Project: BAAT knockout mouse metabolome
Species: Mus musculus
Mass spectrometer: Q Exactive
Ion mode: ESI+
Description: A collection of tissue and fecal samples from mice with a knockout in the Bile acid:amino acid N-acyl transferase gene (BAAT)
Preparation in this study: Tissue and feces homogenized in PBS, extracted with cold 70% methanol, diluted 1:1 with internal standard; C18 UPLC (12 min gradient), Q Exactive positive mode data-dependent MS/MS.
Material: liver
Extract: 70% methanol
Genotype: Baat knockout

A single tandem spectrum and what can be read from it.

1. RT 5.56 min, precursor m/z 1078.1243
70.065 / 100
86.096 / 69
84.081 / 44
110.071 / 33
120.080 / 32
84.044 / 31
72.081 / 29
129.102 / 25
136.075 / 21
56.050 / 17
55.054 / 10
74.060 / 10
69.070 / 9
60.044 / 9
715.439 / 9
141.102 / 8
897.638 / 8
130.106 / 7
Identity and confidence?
Low-mass fragments fit 141.102 C7H13N2O+, 136.075 C8H10NO+, 120.080 C8H10N+, 110.071 C5H8N3+, 86.096 C5H12N+, 84.081 C5H10N+, 84.044 C4H6NO+, 74.060 C3H8NO+, 72.081 C4H10N+, 70.065 C4H8N+, 69.070 C5H9+, 60.044 C2H6NO+, 56.050 C3H6N+, 55.054 C4H7+.
